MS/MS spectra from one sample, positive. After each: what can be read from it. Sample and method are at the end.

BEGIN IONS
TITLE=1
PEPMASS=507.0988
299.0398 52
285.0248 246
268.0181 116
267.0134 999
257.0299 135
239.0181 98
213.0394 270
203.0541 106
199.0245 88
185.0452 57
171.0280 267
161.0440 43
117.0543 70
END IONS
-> C19H23O16+; most likely C19H22O16 as [M+H]+. No structure assigned. Eluted at 2.9 min.
Peaks: 299.0398 C12H11O9+ | 285.0248 C11H9O9+ | 267.0134 C11H7O8+ | 257.0299 C10H9O8+ | 239.0181 C10H7O7+ | 213.0394 C9H9O6+ | 199.0245 C8H7O6+ | 185.0452 C8H9O5+ | 171.0280 C7H7O5+ | 161.0440 C6H9O5+ | 117.0543 C5H9O3+

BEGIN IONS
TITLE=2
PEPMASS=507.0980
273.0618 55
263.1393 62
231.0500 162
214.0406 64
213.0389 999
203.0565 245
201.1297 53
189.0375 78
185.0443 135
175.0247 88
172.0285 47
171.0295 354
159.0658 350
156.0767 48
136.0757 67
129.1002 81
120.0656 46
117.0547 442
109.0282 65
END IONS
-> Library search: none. No formula scored well. Fragments with one fitting formula: 171.0295 C7H7O5+, 136.0757 C8H10NO+, 117.0547 C5H9O3+. Eluted at 3.4 min.

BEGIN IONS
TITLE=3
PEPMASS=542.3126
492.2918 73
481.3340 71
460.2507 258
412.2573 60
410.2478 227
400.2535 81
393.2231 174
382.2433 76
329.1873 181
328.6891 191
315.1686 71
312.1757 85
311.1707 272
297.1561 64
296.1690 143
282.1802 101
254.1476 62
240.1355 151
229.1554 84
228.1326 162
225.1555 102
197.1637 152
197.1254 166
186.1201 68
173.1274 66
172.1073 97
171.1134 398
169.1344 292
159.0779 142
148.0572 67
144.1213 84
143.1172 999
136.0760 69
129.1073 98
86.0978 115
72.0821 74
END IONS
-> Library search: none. No formula scored well. Fragments with one fitting formula: 169.1344 C9H17N2O+, 136.0760 C8H10NO+. Eluted at 3.6 min.

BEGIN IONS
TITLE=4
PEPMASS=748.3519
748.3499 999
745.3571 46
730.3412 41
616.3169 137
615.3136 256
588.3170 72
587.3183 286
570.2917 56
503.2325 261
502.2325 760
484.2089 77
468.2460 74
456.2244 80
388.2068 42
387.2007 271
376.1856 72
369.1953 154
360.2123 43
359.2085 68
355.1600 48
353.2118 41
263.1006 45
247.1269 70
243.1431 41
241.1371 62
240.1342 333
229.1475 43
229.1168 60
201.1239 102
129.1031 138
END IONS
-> Tentative composition C34H50N7O12+. Eluted at 3.7 min.
Peaks: 748.3499 precursor | 730.3412 C34H48N7O11+ loss of H2O | 616.3169 C27H46N5O11+ loss of C7H4N2O | 503.2325 C16H35N6O12+ | 502.2325 C26H34N2O8+• | 484.2089 C25H30N3O7+ | 387.2007 C19H31O8+ | 360.2123 C16H30N3O6+ | 359.2085 C19H27N4O3+ | 353.2118 C23H29O3+ | 240.1342 C11H18N3O3+ | 201.1239 C9H17N2O3+ | 129.1031 C6H13N2O+

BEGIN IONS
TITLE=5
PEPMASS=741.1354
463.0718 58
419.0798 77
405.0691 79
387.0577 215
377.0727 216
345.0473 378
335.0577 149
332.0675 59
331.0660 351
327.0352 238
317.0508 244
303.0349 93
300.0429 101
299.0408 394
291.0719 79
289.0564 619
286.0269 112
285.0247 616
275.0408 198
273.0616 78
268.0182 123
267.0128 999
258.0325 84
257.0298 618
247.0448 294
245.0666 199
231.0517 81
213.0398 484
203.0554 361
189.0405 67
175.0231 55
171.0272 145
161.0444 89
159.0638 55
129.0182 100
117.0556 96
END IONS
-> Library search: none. Tentative formulas, best first: C21H34N4O23P+, score 0.28. Eluted at 3.9 min.

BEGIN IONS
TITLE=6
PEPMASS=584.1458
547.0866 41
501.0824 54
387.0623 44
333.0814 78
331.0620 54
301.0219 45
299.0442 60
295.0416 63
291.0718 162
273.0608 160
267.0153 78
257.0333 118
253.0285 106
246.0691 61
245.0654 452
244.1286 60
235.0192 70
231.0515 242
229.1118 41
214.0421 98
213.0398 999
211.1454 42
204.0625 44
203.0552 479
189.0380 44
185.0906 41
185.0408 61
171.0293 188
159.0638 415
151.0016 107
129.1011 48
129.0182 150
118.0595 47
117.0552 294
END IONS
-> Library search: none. No formula scored well. Fragments with one fitting formula: 171.0293 C7H7O5+, 117.0552 C5H9O3+. Eluted at 3.9 min.

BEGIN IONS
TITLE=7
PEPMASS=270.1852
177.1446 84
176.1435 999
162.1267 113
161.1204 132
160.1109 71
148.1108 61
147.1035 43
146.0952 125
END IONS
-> Tentative composition C18H24NO+. The call may need more than this one scan. Eluted at 5.3 min.
Peaks: 176.1435 C12H18N+ loss of C6H6O | 161.1204 C11H15N+•

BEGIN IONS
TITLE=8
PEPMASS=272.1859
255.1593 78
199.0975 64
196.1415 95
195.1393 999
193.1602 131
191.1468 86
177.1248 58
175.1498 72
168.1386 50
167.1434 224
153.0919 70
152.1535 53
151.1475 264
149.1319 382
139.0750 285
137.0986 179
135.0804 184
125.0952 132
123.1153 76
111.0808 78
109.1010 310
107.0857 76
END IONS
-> C14H26NO4+; most likely C14H22O4 as [M+NH4]+. No structure assigned. Eluted at 5.5 min.
Peaks: 255.1593 C14H23O4+ loss of NH3 | 199.0975 C10H15O4+ loss of C4H11N | 168.1386 C10H18NO+ loss of C4H8O3 | 167.1434 C11H19O+ loss of C3H7NO3 | 153.0919 C9H13O2+ loss of C5H13NO2 | 151.1475 C11H19+ loss of C3H7NO4 | 149.1319 C11H17+ loss of C3H9NO4 | 139.0750 C8H11O2+ loss of C6H15NO2 | 135.0804 C9H11O+ loss of C5H15NO3 | 125.0952 C8H13O+ loss of C6H13NO3 | 111.0808 C7H11O+ loss of C7H15NO3 | 109.1010 C8H13+ loss of C6H13NO4 | 107.0857 C8H11+ loss of C6H15NO4

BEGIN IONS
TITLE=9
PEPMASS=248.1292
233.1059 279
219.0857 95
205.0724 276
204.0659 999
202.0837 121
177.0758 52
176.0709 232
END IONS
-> Tentatively Fagaramide, CC(C)CNC(=O)C=Cc1ccc2c(c1)OCO2 or a related isomer (C14H17NO3, [M+H]+). A better scan would help confirm this. Eluted at 5.6 min.
Structure candidates for C14H17NO3 [M+H]+, most likely first: Fagaramide, CC(C)CNC(=O)C=Cc1ccc2c(c1)OCO2 0.32 | 3-(1,3-benzodioxol-5-yl)-N-butan-2-ylprop-2-enamide, CCC(C)NC(=O)C=Cc1ccc2c(c1)OCO2 0.03 | other 0.65
Peaks: 233.1059 C13H15NO3+• | 204.0659 C11H10NO3+ loss of C3H8 | 176.0709 C10H10NO2+ loss of C4H8O

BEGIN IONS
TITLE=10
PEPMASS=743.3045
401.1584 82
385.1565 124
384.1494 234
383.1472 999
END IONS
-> Tentative composition C40H48NaO12+. Eluted at 5.7 min.
Peaks: 385.1565 C27H22NaO+ | 383.1472 C20H24NaO6+

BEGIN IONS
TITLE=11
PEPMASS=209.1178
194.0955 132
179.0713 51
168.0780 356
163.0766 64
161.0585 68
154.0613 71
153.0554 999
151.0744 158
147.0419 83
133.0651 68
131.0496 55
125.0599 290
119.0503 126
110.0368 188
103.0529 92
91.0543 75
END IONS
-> Composition C12H17O3+; not identified further. A better scan would help confirm this. Eluted at 5.8 min.
Structure candidates for C12H16O3 [M+H]+, most likely first: Isoelemicin, CC=Cc1cc(OC)c(OC)c(OC)c1 0.38 | alpha-Asarone, CC=Cc1cc(OC)c(OC)cc1OC 0.15 | other 0.47
Peaks: 179.0713 C10H11O3+ loss of C2H6 | 168.0780 C9H12O3+• | 153.0554 C8H9O3+ loss of C4H8 | 133.0651 C9H9O+ loss of C3H8O2 | 131.0496 C9H7O+ loss of C3H10O2 | 125.0599 C7H9O2+ loss of C5H8O | 110.0368 C6H6O2+• | 91.0543 C7H7+ loss of C5H10O3

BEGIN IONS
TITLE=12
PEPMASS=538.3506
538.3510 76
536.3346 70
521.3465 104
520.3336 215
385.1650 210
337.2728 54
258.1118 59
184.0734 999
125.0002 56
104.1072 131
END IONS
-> Likely the lipid LPC 18:1;O (C26H52NO8P, [M+H]+). Eluted at 6.0 min.
Peaks: 538.3510 precursor | 337.2728 C21H37O3+ | 258.1118 C15H16NO3+ | 184.0734 C5H15NO4P+ | 125.0002 C2H6O4P+ | 104.1072 C5H14NO+

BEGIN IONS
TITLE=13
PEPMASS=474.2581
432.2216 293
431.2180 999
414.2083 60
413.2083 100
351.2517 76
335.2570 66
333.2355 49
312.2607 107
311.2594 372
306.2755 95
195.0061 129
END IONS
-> Tentatively the lipid LPE 16:1 (C21H42NO7P, [M+Na]+). Eluted at 6.6 min.
Peaks: 431.2180 C19H37NaO7P+ loss of C2H5N | 413.2083 C19H35NaO6P+ loss of C2H7NO | 351.2517 C19H36NaO4+ loss of C2H6NO3P | 335.2570 C19H36NaO3+ loss of C2H6NO4P | 311.2594 C19H35O3+ loss of C2H7NNaO4P

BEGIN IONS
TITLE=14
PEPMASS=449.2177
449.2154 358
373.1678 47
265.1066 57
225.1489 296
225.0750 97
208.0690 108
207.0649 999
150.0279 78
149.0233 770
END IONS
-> Tentative composition C24H33O8+. Eluted at 7.3 min.
Peaks: 449.2154 precursor | 265.1066 C14H17O5+ loss of C10H16O3 | 225.1489 C13H21O3+ | 225.0750 C11H13O5+ | 207.0649 C11H11O4+ | 149.0233 C8H5O3+

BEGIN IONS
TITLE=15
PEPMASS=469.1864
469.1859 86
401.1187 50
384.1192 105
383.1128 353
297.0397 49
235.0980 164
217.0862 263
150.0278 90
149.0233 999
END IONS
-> Tentative composition C26H29O8+. Eluted at 7.4 min.
Structure candidates for C26H28O8 [M+H]+, most likely first: CC1(C)COC(=O)c2ccccc2C(=O)OCC(C)(C)COC(=O)c2ccccc2C(=O)OC1 0.36 | CC1(C)COC(=O)c2ccc(cc2)C(=O)OCC(C)(C)COC(=O)c2ccc(cc2)C(=O)OC1 0.08 | CC1(C)COC(=O)c2cccc(c2)C(=O)OCC(C)(C)COC(=O)c2cccc(c2)C(=O)OC1 0.06 | other 0.50
Peaks: 469.1859 precursor | 384.1192 C21H20O7+• | 383.1128 C21H19O7+ loss of C5H10O | 297.0397 C16H9O6+ loss of C10H20O2 | 217.0862 C13H13O3+ | 149.0233 C8H5O3+

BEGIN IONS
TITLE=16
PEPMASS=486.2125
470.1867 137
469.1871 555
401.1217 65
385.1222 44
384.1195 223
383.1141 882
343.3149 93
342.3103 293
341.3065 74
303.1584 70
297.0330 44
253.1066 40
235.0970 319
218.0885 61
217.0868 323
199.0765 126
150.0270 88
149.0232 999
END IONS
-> C26H32NO8+; most likely C26H28O8 as [M+NH4]+. No structure assigned. Eluted at 7.5 min.
Structure candidates for C26H28O8 [M+NH4]+, most likely first: CC1(C)COC(=O)c2ccc(cc2)C(=O)OCC(C)(C)COC(=O)c2ccc(cc2)C(=O)OC1 0.23 | CC1(C)COC(=O)c2cccc(c2)C(=O)OCC(C)(C)COC(=O)c2cccc(c2)C(=O)OC1 0.20 | CC1(C)COC(=O)c2ccccc2C(=O)OCC(C)(C)COC(=O)c2ccccc2C(=O)OC1 0.17 | O=C1OCCCCCOC(=O)c2ccc(cc2)C(=O)OCCCCCOC(=O)c2ccc1cc2 0.04 | other 0.36
Peaks: 469.1871 C26H29O8+ loss of NH3 | 401.1217 C21H21O8+ loss of C5H11N | 383.1141 C21H19O7+ loss of C5H13NO | 303.1584 C18H23O4+ loss of C8H9NO4 | 253.1066 C13H17O5+ | 235.0970 C13H15O4+ | 217.0868 C13H13O3+ | 199.0765 C13H11O2+ | 149.0232 C8H5O3+

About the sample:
Source given for the study: food metagenome
Acquired on: maXis
Sample: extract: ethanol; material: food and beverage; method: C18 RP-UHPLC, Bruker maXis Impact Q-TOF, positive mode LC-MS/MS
Project: Global Foodomics dataset 3500
Keywords: food
Accession: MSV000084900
